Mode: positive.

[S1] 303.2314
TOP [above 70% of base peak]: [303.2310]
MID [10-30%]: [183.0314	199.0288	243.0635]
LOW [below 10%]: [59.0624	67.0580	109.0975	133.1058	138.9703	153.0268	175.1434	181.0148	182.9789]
Ion formula probably C20H31O2+. This scan alone may not settle the call. Observed at 1.8 min.

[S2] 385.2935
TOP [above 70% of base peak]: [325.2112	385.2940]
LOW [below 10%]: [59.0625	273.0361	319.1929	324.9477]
Ion formula probably C20H42NaO5+. This ion alone may not settle the call. Observed at 1.8 min.

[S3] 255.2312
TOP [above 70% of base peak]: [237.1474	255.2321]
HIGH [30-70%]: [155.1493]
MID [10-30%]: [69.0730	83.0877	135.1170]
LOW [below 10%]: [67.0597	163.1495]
Ion formula probably C16H31O2+. Observed at 1.8 min.

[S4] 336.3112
TOP [above 70% of base peak]: [151.0950	319.2846 [C18H39O4+ (loss of NH3)]]
HIGH [30-70%]: [336.3065]
MID [10-30%]: [69.0724	89.0597	169.1593 [C11H21O+]	253.1024	319.2244]
LOW [below 10%]: [133.0854]
Likely Triethylene Glycol Monododecyl Ether, CCCCCCCCCCCCOCCOCCOCCO or a close isomer (C18H38O4, [M+NH4]+). Observed at 1.8 min.
Chance of each structure for C18H38O4 [M+NH4]+: 0.78 Triethylene Glycol Monododecyl Ether, CCCCCCCCCCCCOCCOCCOCCO | 0.03 2-[2-[2-(10-methylundecoxy)ethoxy]ethoxy]ethanol, CC(C)CCCCCCCCCOCCOCCOCCO | 0.19 something else

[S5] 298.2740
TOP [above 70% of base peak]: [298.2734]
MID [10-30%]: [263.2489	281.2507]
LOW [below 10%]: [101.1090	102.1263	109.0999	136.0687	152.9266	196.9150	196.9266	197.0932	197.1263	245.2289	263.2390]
Ion formula probably C18H36NO2+. This scan alone may not settle the call. Observed at 1.9 min.

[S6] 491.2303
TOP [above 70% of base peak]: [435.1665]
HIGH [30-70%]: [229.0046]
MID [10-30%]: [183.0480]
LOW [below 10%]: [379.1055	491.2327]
Ion formula probably C23H41O7P2+. Observed at 1.9 min.

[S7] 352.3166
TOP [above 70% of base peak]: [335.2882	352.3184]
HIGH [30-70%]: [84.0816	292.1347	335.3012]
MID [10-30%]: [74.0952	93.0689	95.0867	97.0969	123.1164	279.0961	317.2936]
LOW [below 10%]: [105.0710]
Small ions: 123.1164 C9H15+, 105.0710 C8H9+, 95.0867 C7H11+, 84.0816 C5H10N+. Formula: undetermined. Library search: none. Observed at 2.0 min.

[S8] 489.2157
TOP [above 70% of base peak]: [433.1549 [C19H31O7P2+ (loss of C4H8)]]
HIGH [30-70%]: [377.0909 [C15H23O7P2+]]
MID [10-30%]: [321.0268 [C11H15O7P2+]	489.2166 [C23H39O7P2+ (precursor)]]
LOW [below 10%]: [147.0201 [C5H8O3P+]]
Ion formula probably C23H39O7P2+. This ion alone may not settle the call. Observed at 2.1 min.

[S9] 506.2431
TOP [above 70% of base peak]: [433.1544 [C19H31O7P2+ (loss of C4H11N)]]
HIGH [30-70%]: [377.0910 [C15H23O7P2+]	489.2160 [C23H39O7P2+ (loss of NH3)]]
MID [10-30%]: [321.0283 [C11H15O7P2+]	335.1778 [C19H28O3P+]	506.2439 [C23H42NO7P2+ (precursor)]]
LOW [below 10%]: [147.0194	223.0507	271.2067	279.1123 [C8H25O6P2+]]
Ion C23H42NO7P2+, likely [M+NH4]+ of C23H38O7P2; structure open. Observed at 2.1 min.
Chance of each structure for C23H38O7P2 [M+NH4]+: 0.18 CC(C)(C)c1cc(C(C)(C)C)c(OP2OCC3(CO2)COP(=O)(O)OC3)c(C(C)(C)C)c1 (in silico) | 0.82 something else

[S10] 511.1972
TOP [above 70% of base peak]: [455.1337 [C19H30NaO7P2+ (loss of C4H8)]	511.1984 [C23H38NaO7P2+ (precursor)]]
LOW [below 10%]: [184.0711	493.3495]
Ion C23H38NaO7P2+, likely [M+Na]+ of C23H38O7P2; structure open. This ion alone may not settle the call. Observed at 2.1 min.

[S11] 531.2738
TOP [above 70% of base peak]: [531.2725 [C33H39O6+ (precursor)]]
HIGH [30-70%]: [119.0856 [C9H11+]]
LOW [below 10%]: [133.0646 [C9H9O+]	235.1466 [C18H19+]	243.1006	263.1267 [C15H19O4+]	307.1166 [C16H19O6+]	397.1985 [C24H29O5+]	411.1808 [C24H27O6+]]
Ion formula probably C33H39O6+. This ion alone may not settle the call. Observed at 2.1 min.

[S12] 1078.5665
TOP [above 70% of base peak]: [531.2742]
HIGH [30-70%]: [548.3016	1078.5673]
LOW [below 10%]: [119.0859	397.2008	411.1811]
Ion formula probably C66H80NO12+. This ion alone may not settle the call. Much of the strong signal is not assigned to this ion. Observed at 2.1 min.

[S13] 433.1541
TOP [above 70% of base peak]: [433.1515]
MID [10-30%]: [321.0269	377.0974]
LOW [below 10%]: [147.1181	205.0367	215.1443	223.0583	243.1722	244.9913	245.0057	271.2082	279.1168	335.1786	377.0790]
Neutral losses: H3PO4 to 335.1786. Small ions: 147.1181 C11H15+. Formula: undetermined. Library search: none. Observed at 2.1 min.

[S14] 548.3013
TOP [above 70% of base peak]: [531.2749 [C33H39O6+ (loss of NH3)]]
HIGH [30-70%]: [119.0859 [C9H11+]]
MID [10-30%]: [263.1277 [C15H19O4+]	397.2012 [C24H29O5+]	548.3010 [C33H42NO6+ (precursor)]]
LOW [below 10%]: [133.0644 [C9H9O+]	307.1176 [C16H19O6+]	411.1806 [C24H27O6+]]
Ion C33H42NO6+, likely [M+NH4]+ of C33H38O6; structure open. Observed at 2.1 min.

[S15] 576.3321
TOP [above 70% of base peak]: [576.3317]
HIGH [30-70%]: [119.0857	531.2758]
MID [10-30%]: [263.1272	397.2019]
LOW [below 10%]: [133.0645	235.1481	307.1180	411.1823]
Neutral losses: C2H7N to 531.2758. Small ions: 119.0857 C9H11+. Ranked ion formulas (unconfirmed): C35H46NO6+ (89% of fragment height). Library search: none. Observed at 2.1 min.

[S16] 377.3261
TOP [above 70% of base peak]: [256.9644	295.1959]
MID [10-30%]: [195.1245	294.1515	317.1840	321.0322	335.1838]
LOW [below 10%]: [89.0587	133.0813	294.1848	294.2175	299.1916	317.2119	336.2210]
Composition C21H45O5+; not identified further. This ion alone may not settle the call. Observed at 2.1 min.

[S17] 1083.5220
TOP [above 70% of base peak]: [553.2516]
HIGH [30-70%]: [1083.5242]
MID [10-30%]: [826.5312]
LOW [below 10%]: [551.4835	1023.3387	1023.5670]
Ion formula probably C66H76NaO12+. This ion alone may not settle the call. Much of the strong signal is not assigned to this ion. Observed at 2.2 min.

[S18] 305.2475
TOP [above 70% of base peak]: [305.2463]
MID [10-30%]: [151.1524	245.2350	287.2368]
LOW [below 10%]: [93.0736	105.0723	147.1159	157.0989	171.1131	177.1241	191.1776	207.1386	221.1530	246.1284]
Ion C20H33O2+, likely [M+H]+ of C20H32O2; structure open. Observed at 2.2 min.

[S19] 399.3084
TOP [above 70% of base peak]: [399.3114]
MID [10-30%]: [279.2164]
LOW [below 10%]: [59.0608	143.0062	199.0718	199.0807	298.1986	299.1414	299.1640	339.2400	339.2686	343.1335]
Composition C21H44NaO5+; not identified further. This ion alone may not settle the call. Observed at 2.2 min.

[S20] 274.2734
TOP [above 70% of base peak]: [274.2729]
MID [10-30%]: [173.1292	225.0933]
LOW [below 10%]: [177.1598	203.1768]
Ion formula probably C16H36NO2+. Observed at 2.2 min.

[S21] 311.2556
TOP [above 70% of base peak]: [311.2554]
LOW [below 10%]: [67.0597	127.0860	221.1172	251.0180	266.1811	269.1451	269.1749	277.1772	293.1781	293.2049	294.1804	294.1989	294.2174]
Composition C17H36NaO3+; not identified further. This ion alone may not settle the call. Observed at 2.3 min.

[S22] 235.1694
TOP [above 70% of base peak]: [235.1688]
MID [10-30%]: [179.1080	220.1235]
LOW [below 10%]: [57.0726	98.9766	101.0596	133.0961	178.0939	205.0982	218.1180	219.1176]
Composition C15H23O2+; not identified further. Observed at 2.3 min.

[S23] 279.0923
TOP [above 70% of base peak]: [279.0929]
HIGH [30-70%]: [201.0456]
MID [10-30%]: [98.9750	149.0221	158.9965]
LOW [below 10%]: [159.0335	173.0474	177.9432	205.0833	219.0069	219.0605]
Likely Triphenylphosphine oxide, O=P(c1ccccc1)(c1ccccc1)c1ccccc1 or a close isomer (C18H15OP, [M+H]+). Observed at 2.4 min.

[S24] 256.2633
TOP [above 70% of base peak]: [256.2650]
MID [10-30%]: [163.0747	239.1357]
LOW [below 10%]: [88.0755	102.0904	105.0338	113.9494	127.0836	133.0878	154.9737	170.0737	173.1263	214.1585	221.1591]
Ion formula probably C16H34NO+. This spectrum alone may not be enough to confirm it. Observed at 2.4 min.

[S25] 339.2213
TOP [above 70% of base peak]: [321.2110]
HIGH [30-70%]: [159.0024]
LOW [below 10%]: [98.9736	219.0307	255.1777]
Neutral losses: H2O to 321.2110. Ranked ion formulas (unconfirmed): C15H36N2O2PS+ (88% of fragment height). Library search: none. Observed at 2.4 min.

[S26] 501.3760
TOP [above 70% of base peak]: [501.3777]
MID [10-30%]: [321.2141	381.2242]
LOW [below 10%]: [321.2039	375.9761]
Composition C26H54NaO7+; not identified further. This ion alone may not settle the call. Observed at 2.5 min.

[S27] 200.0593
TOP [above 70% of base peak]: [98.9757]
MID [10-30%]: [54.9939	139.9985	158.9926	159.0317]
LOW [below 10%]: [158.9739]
Likely calcium adduct ion: CaC7H14NO3+. Observed at 2.5 min.

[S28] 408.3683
TOP [above 70% of base peak]: [195.1228 [C8H19O5+]]
HIGH [30-70%]: [391.3434 [C22H47O5+ (loss of NH3)]	408.3668 [C22H50NO5+ (precursor)]]
MID [10-30%]: [89.0610	133.0850]
LOW [below 10%]: [151.0931	177.1137	251.0464	251.0567	261.1581	391.3054	391.3674]
[M+NH4]+ of C22H46O5; a weak lead is 2-[2-[2-(2-tetradecoxyethoxy)ethoxy]ethoxy]ethanol, CCCCCCCCCCCCCCOCCOCCOCCOCCO or something close to it. Class: Organooxygen compounds. Observed at 2.5 min.
Chance of each structure for C22H46O5 [M+NH4]+: 0.50 2-[2-[2-(2-tetradecoxyethoxy)ethoxy]ethoxy]ethanol, CCCCCCCCCCCCCCOCCOCCOCCOCCO | 0.50 something else

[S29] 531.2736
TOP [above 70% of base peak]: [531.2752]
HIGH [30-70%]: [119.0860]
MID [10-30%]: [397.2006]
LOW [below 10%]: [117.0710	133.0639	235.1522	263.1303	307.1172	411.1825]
Small ions: 119.0860 C9H11+. Ranked ion formulas (unconfirmed): C25H43N2O8S+ (94% of fragment height). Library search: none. Observed at 2.5 min.

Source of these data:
Source: Homo sapiens
Material: white adipose tissue
Method: positive ion mode
Treatment: vehicle control (untreated)
Data set: Metabolomics Workbench ST000675 - GNPS - Effects of rosiglitazone treatment on lipid composition
Keywords: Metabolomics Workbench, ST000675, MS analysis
